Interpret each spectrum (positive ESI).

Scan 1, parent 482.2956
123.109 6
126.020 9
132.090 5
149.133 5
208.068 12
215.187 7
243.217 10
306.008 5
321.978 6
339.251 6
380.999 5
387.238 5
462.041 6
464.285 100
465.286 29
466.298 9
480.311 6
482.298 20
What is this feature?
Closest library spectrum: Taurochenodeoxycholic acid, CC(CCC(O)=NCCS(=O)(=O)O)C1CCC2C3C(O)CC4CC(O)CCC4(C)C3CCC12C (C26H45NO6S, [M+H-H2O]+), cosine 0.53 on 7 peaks; too weak to name it. Neutral losses: H2O to 464.285. Small ions: 149.133 C11H17+. RT 4.4 min.

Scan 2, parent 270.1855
131.000 10
133.135 8
146.097 11 C10H12N+ (loss of C8H12O)
148.115 21
161.112 7
162.128 8 C11H16N+ (loss of C7H8O)
166.964 7
168.018 5
169.051 8
176.145 100 C12H18N+ (loss of C6H6O)
177.009 13
177.147 18
197.064 8
209.161 8
213.096 9
232.126 6
233.155 6
237.056 12
Annotation?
Tentative composition C18H24NO+. Estimated probability 0.75. RT 4.5 min.

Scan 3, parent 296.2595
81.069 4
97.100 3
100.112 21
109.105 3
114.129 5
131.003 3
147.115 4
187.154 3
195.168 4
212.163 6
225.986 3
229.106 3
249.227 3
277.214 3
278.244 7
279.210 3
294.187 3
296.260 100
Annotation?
Ion formula C18H34NO2+; adduct and structure open. RT 4.6 min.

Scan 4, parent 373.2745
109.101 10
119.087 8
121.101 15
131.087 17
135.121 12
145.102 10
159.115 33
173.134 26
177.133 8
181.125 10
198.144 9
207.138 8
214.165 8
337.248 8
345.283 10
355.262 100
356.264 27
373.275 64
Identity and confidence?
Ion formula C24H37O3+; adduct and structure open. RT 4.6 min.

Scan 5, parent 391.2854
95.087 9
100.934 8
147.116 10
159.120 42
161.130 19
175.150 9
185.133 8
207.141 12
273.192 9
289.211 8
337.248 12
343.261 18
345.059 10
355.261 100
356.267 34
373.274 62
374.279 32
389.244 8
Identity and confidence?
C24H39O4+; most likely C24H38O4 as [M+H]+. No structure assigned. RT 4.6 min.

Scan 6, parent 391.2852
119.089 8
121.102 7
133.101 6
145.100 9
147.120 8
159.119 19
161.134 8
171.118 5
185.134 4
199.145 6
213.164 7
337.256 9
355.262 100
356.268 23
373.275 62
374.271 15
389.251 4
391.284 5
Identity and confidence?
Ion formula C24H39O4+; adduct and structure open. This scan alone may not settle the call. RT 4.7 min.

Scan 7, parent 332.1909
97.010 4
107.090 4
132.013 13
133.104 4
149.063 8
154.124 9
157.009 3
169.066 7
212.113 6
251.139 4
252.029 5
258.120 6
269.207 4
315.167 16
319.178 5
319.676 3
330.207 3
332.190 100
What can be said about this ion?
Small ions: 154.124 C9H16NO+. RT 4.7 min.

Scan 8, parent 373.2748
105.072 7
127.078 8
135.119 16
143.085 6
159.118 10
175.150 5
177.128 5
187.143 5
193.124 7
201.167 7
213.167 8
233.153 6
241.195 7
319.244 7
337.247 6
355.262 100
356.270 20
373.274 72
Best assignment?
Ion formula C24H37O3+; adduct and structure open. RT 4.7 min.

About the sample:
Mass spectrometer: maXis
Run type: pooled QC
Dataset: CalTech murine model autism study
